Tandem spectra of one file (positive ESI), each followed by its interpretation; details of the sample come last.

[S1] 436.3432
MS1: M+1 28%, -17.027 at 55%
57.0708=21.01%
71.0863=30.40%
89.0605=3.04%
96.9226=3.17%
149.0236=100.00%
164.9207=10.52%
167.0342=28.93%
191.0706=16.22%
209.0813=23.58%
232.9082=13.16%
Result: [M+NH4]+ of C26H42O4; a weak lead is Diisononyl phthalate, CC(C)CCCCCCOC(=O)c1ccccc1C(=O)OCCCCCCC(C)C or something close to it. Likely class: Benzene and substituted derivatives. Estimated probability 0.68. Retention time: 6.3 min. Collision energy 27.5.
Annotated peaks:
  57.0708 C4H9+
  71.0863 C5H11+
  149.0236 C8H5O3+
  167.0342 C8H7O4+
  191.0706 C11H11O3+
  209.0813 C11H13O4+
Candidates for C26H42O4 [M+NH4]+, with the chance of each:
  0.27 Diisononyl phthalate, CC(C)CCCCCCOC(=O)c1ccccc1C(=O)OCCCCCCC(C)C
  0.03 3-O-pentadecyl 1-O-propyl benzene-1,3-dicarboxylate, CCCCCCCCCCCCCCCOC(=O)c1cccc(C(=O)OCCC)c1
  0.03 Dinonyl phthalate, CCCCCCCCCOC(=O)c1ccccc1C(=O)OCCCCCCCCC
  0.03 Octyl decyl phthalate, CCCCCCCCCCOC(=O)c1ccccc1C(=O)OCCCCCCCC
  0.64 not listed

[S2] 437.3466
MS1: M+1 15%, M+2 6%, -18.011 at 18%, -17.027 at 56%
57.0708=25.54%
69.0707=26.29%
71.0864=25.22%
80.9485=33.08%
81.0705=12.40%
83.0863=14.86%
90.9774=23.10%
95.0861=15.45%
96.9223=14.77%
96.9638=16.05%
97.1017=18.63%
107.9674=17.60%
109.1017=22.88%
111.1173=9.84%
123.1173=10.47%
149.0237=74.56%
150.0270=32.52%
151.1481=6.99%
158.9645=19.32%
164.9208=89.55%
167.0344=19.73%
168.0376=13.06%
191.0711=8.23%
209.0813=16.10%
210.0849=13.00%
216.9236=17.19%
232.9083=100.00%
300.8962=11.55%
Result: Composition C26H46NO4+; not identified further. The selected precursor is its M+1 isotope peak. Retention time: 6.3 min. Collision energy 27.5.

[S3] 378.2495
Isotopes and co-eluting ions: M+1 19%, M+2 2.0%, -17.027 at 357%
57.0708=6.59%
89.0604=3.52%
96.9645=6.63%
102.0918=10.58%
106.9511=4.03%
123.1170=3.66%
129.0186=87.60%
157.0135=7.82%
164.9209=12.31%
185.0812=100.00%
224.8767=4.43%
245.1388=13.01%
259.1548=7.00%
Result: [M+NH4]+ of C18H32O7, probably Tributyl citrate, CCCCOC(=O)CC(O)(CC(=O)OCCCC)C(=O)OCCCC. Likely class: Carboxylic acids and derivatives. Estimated probability 0.72. Retention time: 6.3 min. Collision energy 27.5.
Annotated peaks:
  57.0708 C4H9+ from *CCCC
  129.0186 C5H5O4+
  157.0135 C6H5O5+
  185.0812 C9H13O4+
  245.1388 C12H21O5+ from *C(O)(CC(=O)OCCCC)C(=O)OCCCC
  259.1548 C13H23O5+
Candidates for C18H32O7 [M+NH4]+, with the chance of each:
  0.72 Tributyl citrate, CCCCOC(=O)CC(O)(CC(=O)OCCCC)C(=O)OCCCC
  0.05 tris(2-methylpropyl) 2-hydroxypropane-1,2,3-tricarboxylate, CC(C)COC(=O)CC(O)(CC(=O)OCC(C)C)C(=O)OCC(C)C
  0.03 dibutyl 2-(1-butylperoxyethenyl)-2-hydroxybutanedioate, C=C(OOCCCC)C(O)(CC(=O)OCCCC)C(=O)OCCCC
  0.20 not listed

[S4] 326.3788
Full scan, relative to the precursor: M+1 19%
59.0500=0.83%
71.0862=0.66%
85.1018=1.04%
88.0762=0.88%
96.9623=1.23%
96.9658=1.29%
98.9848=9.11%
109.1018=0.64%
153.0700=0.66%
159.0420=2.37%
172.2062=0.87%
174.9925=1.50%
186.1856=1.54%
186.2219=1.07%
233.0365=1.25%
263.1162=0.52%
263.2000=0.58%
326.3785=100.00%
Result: Best ion formula, uncertain: C22H48N+. Retention time: 6.3 min. Collision energy 27.5.

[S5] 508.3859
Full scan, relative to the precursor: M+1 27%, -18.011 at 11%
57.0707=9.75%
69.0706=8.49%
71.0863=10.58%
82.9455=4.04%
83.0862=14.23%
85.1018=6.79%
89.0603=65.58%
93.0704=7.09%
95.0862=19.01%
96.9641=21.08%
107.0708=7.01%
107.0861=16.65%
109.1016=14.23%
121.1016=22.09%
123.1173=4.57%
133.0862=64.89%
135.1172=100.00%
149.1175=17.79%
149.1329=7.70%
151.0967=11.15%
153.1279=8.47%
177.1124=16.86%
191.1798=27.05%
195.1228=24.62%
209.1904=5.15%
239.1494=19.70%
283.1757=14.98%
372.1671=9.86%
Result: C26H54NO8+; most likely C26H50O8 as [M+NH4]+. No structure assigned. Estimated probability 0.77. Retention time: 6.3 min. Collision energy 27.5.
Annotated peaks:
  57.0707 C4H9+
  69.0706 C5H9+
  71.0863 C5H11+
  83.0862 C6H11+
  85.1018 C6H13+
  89.0603 C4H9O2+
  93.0704 C7H9+
  95.0862 C7H11+
  107.0708 C4H11O3+
  107.0861 C8H11+
  109.1016 C8H13+
  121.1016 C9H13+
  123.1173 C9H15+
  133.0862 C6H13O3+
  135.1172 C10H15+
  149.1175 C7H17O3+
  149.1329 C11H17+
  151.0967 C6H15O4+
  153.1279 C10H17O+
  177.1124 C8H17O4+
  191.1798 C14H23+
  195.1228 C8H19O5+
  209.1904 C14H25O+
  239.1494 C10H23O6+
  283.1757 C12H27O7+

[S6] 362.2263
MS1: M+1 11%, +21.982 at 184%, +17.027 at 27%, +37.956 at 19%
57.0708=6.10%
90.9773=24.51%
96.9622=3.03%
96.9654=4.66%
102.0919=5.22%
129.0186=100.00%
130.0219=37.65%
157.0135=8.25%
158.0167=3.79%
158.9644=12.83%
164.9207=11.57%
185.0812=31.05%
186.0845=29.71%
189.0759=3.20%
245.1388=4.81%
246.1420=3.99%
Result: [M+H]+ of C18H32O7, probably Tributyl citrate, CCCCOC(=O)CC(O)(CC(=O)OCCCC)C(=O)OCCCC. Likely class: Carboxylic acids and derivatives. The selected precursor is its M+1 isotope peak. Estimated probability 0.77. Retention time: 6.3 min. Collision energy 27.5.

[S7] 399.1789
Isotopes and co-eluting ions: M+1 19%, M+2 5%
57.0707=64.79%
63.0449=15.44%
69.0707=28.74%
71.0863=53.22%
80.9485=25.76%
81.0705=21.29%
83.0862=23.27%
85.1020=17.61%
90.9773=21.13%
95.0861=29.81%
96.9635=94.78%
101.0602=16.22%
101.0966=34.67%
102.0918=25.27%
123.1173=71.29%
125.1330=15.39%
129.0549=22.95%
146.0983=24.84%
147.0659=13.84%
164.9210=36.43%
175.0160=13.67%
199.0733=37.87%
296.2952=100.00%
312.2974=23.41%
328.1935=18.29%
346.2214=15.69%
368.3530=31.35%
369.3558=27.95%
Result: Composition C18H32KO7+; not identified further. This ion alone may not settle the call. Retention time: 6.3 min. Collision energy 27.5.

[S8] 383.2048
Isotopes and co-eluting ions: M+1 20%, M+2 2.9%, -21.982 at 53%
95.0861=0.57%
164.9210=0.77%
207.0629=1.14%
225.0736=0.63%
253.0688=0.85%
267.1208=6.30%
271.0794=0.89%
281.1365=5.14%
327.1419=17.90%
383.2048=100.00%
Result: [M+Na]+ of C18H32O7, probably Tributyl citrate, CCCCOC(=O)CC(O)(CC(=O)OCCCC)C(=O)OCCCC. Likely class: Carboxylic acids and derivatives. Estimated probability 0.89. Retention time: 6.3 min. Collision energy 27.5.
Annotated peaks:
  207.0629 C9H12NaO4+
  253.0688 C10H14NaO6+
  267.1208 C12H20NaO5+
  271.0794 C10H16NaO7+
  281.1365 C13H22NaO5+
  327.1419 C14H24NaO7+ (loss of C4H8)
  383.2048 C18H32NaO7+ (precursor)
Candidates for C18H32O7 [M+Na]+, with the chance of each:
  0.89 Tributyl citrate, CCCCOC(=O)CC(O)(CC(=O)OCCCC)C(=O)OCCCC
  0.06 tris(2-methylpropyl) 2-hydroxypropane-1,2,3-tricarboxylate, CC(C)COC(=O)CC(O)(CC(=O)OCC(C)C)C(=O)OCC(C)C
  0.05 not listed

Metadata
Sample origin: Homo sapiens
Mass spectrometer: Thermo Q Exactive Orbitrap
Study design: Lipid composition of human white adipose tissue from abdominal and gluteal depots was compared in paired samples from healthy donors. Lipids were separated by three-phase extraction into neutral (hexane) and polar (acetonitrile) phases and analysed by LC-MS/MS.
Sample metadata: clinical group: healthy; material: adipose tissue; extract: acetonitrile phase (polar lipids); extraction phase: ACN; sample source: Abdominal WAT
Data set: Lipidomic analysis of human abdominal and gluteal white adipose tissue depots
